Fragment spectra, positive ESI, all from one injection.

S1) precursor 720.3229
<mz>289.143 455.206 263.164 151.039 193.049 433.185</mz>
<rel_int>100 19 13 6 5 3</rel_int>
<annotation>"C17H21O4+" "C26H31O7+" "C16H23O3+" "C8H7O3+" "C10H9O4+" ""</annotation>
Identity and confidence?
C36H50NO14+; most likely C36H46O14 as [M+NH4]+. No structure assigned. A better scan would help confirm this. RT 346 s.

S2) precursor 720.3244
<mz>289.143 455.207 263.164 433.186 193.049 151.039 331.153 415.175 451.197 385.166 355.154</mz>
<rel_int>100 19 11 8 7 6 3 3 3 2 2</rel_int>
<annotation>"C17H21O4+" "C26H31O7+" "C16H23O3+" "C23H29O8+" "C10H9O4+" "C8H7O3+" "" "" "" "" ""</annotation>
Identity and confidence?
C36H50NO14+; most likely C36H46O14 as [M+NH4]+. No structure assigned. A better scan would help confirm this. RT 342 s.

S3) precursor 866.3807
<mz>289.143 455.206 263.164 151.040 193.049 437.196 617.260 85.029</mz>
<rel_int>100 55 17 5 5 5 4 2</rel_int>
<annotation>"C17H21O4+" "C26H31O7+" "C16H23O3+" "C8H7O3+" "C10H9O4+" "C26H29O6+" "" ""</annotation>
Best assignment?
Ion formula probably C42H60NO18+. RT 339 s.

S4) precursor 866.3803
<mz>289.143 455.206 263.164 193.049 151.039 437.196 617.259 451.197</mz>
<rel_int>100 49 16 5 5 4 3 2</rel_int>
<annotation>"C17H21O4+" "C26H31O7+" "C16H23O3+" "C10H9O4+" "C8H7O3+" "C26H29O6+" "" ""</annotation>
What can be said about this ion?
Ion formula probably C42H60NO18+. RT 336 s.

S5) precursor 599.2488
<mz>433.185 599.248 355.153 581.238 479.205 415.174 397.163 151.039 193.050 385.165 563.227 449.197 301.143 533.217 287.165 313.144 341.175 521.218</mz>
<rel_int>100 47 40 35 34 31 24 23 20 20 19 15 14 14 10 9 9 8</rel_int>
<annotation>"C23H29O8+" "C32H39O11+ (precursor)" "C21H23O5+" "C32H37O10+ (loss of H2O)" "C28H31O7+" "" "" "C8H7O3+" "C10H9O4+" "C22H25O6+" "C32H35O9+ (loss of 2 H2O)" "C27H29O6+" "C18H21O4+" "C31H33O8+ (loss of CH6O3)" "C18H23O3+" "C19H21O4+" "C21H25O4+" "C30H33O8+ (loss of C2H6O3)"</annotation>
What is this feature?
C32H39O11+; most likely C32H38O11 as [M+H]+. No structure assigned. RT 344 s.

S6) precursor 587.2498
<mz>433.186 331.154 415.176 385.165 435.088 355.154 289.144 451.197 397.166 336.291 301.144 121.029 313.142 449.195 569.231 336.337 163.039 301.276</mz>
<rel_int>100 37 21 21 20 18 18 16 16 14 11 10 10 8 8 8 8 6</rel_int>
<annotation>"C23H29O8+" "C19H23O5+" "C23H27O7+" "C22H25O6+" "" "C21H23O5+" "C17H21O4+" "C23H31O9+" "C23H25O6+" "" "C18H21O4+" "C7H5O2+" "" "C27H29O6+" "" "" "C9H7O3+" ""</annotation>
Annotation?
C31H39O11+; most likely C31H38O11 as [M+H]+. No structure assigned. RT 354 s.

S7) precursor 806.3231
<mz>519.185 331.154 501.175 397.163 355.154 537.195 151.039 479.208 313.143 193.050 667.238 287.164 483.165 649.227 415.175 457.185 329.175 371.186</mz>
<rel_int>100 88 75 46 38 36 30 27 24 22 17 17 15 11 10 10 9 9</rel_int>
<annotation>"C26H31O11+" "C19H23O5+" "C26H29O10+" "" "C21H23O5+" "C26H33O12+" "C8H7O3+" "C28H31O7+" "C19H21O4+" "C10H9O4+" "" "C18H23O3+" "C26H27O9+" "" "C23H27O7+" "C25H29O8+" "C20H25O4+" "C22H27O5+"</annotation>
Annotation?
C39H52NO17+; most likely C39H48O17 as [M+NH4]+. No structure assigned. RT 342 s.

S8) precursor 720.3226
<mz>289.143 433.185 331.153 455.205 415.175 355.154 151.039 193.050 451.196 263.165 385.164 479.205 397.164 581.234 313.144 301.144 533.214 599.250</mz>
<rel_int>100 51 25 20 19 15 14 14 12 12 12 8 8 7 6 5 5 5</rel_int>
<annotation>"C17H21O4+" "C23H29O8+" "C19H23O5+" "C26H31O7+" "C23H27O7+" "C21H23O5+" "C8H7O3+" "C10H9O4+" "C23H31O9+" "C16H23O3+" "C22H25O6+" "" "C23H25O6+" "" "C19H21O4+" "C18H21O4+" "" "C32H39O11+"</annotation>
Which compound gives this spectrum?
C36H50NO14+; most likely C36H46O14 as [M+NH4]+. No structure assigned. RT 344 s.

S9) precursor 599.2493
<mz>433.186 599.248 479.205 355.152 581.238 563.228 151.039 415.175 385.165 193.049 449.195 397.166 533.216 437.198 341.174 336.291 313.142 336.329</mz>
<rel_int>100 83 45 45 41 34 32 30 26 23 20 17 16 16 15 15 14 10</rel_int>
<annotation>"C23H29O8+" "C32H39O11+ (precursor)" "C28H31O7+" "" "C32H37O10+ (loss of H2O)" "C32H35O9+ (loss of 2 H2O)" "C8H7O3+" "C23H27O7+" "C22H25O6+" "C10H9O4+" "C27H29O6+" "C23H25O6+" "C31H33O8+ (loss of CH6O3)" "" "" "" "" ""</annotation>
Annotation?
C32H39O11+; most likely C32H38O11 as [M+H]+. No structure assigned. RT 354 s.

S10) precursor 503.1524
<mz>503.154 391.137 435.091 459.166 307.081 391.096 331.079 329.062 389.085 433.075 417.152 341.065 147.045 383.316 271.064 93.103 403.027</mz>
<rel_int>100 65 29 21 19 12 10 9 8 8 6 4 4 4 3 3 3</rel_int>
<annotation>"C23H28NaO11+ (precursor)" "C18H24NaO8+" "C18H20NaO11+ (loss of C5H8)" "" "C15H15O7+" "" "C15H16NaO7+" "C15H14NaO7+" "C17H18NaO9+" "C18H18NaO11+ (loss of C5H10)" "C20H26NaO8+ (loss of C3H2O3)" "" "" "" "" "" "C16H12NaO11+"</annotation>
Best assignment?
C23H28NaO11+; most likely C23H28O11 as [M+Na]+. No structure assigned. RT 343 s.

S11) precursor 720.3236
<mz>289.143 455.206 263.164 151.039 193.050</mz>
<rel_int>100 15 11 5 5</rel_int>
<annotation>"C17H21O4+" "C26H31O7+" "C16H23O3+" "C8H7O3+" "C10H9O4+"</annotation>
What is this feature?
C36H50NO14+; most likely C36H46O14 as [M+NH4]+. No structure assigned. A better scan would help confirm this. RT 347 s.

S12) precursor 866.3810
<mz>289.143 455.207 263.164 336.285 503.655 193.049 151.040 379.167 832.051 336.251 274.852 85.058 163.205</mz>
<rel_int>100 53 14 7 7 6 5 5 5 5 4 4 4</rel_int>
<annotation>"C17H21O4+" "C26H31O7+" "C16H23O3+" "" "" "C10H9O4+" "C8H7O3+" "" "" "" "" "" ""</annotation>
Annotation?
Ion formula probably C42H60NO18+. RT 340 s.

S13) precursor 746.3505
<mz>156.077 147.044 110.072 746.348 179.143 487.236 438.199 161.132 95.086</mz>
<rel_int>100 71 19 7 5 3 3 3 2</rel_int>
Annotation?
By mass alone: 156.077 C6H10N3O2+, 110.072 C5H8N3+. Possible markers: 110.072 (histidine immonium). RT 340 s.

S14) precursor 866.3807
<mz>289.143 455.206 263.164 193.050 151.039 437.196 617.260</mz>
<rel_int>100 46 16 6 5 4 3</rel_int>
<annotation>"C17H21O4+" "C26H31O7+" "C16H23O3+" "C10H9O4+" "C8H7O3+" "C26H29O6+" ""</annotation>
Which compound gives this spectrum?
Ion formula probably C42H60NO18+. RT 338 s.

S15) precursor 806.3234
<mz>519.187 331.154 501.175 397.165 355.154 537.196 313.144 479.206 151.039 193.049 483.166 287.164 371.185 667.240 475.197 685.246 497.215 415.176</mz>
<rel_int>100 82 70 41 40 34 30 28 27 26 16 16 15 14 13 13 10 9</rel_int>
<annotation>"C26H31O11+" "C19H23O5+" "C26H29O10+" "C23H25O6+" "C21H23O5+" "C26H33O12+" "C19H21O4+" "C28H31O7+" "C8H7O3+" "C10H9O4+" "C26H27O9+" "C18H23O3+" "C22H27O5+" "" "C25H31O9+" "" "" "C23H27O7+"</annotation>
Which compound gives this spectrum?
C39H52NO17+; most likely C39H48O17 as [M+NH4]+. No structure assigned. RT 355 s.

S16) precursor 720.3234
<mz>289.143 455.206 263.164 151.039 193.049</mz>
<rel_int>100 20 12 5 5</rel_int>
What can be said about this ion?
Formula candidates: C36H50NO14+, score 0.61. If C36H50NO14+: fragment formulas: 455.206 C26H31O7+, 289.143 C17H21O4+, 263.164 C16H23O3+, 193.049 C10H9O4+, 151.039 C8H7O3+. RT 357 s.

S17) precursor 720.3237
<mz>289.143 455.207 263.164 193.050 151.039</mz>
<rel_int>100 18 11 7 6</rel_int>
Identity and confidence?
Formula candidates: C36H50NO14+, score 0.36. RT 355 s.

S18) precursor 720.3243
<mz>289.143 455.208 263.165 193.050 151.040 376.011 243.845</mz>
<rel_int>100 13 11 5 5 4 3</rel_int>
<annotation>"C17H21O4+" "C26H31O7+" "C16H23O3+" "C10H9O4+" "C8H7O3+" "" ""</annotation>
What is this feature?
Ion formula probably C36H50NO14+. A better scan would help confirm this. RT 349 s.

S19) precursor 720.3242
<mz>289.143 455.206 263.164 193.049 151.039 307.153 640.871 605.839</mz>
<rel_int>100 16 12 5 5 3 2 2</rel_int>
<annotation>"C17H21O4+" "C26H31O7+" "C16H23O3+" "C10H9O4+" "C8H7O3+" "" "" ""</annotation>
What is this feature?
Ion formula probably C36H50NO14+. A better scan would help confirm this. RT 354 s.

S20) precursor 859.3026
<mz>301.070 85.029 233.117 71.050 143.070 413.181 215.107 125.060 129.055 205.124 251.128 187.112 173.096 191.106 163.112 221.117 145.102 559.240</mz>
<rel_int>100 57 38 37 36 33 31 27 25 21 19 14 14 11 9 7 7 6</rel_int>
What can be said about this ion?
By mass alone: 163.112 C11H15O+, 145.102 C11H13+, 143.070 C7H11O3+, 129.055 C6H9O3+, 125.060 C7H9O2+, 85.029 C4H5O2+, 71.050 C4H7O+. RT 348 s.

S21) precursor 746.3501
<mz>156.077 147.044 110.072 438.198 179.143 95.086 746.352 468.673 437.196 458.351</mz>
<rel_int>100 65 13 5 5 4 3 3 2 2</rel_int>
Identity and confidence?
By mass alone: 156.077 C6H10N3O2+, 110.072 C5H8N3+. Formula candidates: C37H52N3O13+, score 0.15. RT 341 s.

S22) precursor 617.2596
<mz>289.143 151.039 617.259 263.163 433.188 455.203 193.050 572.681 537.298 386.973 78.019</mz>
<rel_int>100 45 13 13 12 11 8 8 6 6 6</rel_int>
<annotation>"C17H21O4+" "C8H7O3+" "C32H41O12+ (precursor)" "" "" "" "C10H9O4+" "" "" "" ""</annotation>
Which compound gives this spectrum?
C32H41O12+; most likely C32H40O12 as [M+H]+. No structure assigned. Class: Flavonoids. RT 347 s.

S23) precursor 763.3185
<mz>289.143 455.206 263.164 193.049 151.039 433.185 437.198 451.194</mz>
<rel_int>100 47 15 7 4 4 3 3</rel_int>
<annotation>"C17H21O4+" "C26H31O7+" "C16H23O3+" "C10H9O4+" "C8H7O3+" "C23H29O8+" "" ""</annotation>
Identity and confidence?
C38H51O16+; most likely C38H50O16 as [M+H]+. No structure assigned. RT 337 s.

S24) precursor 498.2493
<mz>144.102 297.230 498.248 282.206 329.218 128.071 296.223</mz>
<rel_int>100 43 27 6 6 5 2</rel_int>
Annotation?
Formula candidates: C28H36NO7+, score 0.83. If C28H36NO7+: peaks explained: 282.206 C16H28NO3+, 144.102 C7H14NO2+, 128.071 C6H10NO2+. RT 354 s.

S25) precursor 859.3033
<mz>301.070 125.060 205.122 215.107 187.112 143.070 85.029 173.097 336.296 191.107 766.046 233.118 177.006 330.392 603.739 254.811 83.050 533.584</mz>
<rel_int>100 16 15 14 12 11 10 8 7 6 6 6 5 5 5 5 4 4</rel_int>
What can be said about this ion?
By mass alone: 143.070 C7H11O3+, 125.060 C7H9O2+. RT 351 s.

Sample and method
Organism: Citrus hystrix
MS platform: Orbitrap Fusion
Sample: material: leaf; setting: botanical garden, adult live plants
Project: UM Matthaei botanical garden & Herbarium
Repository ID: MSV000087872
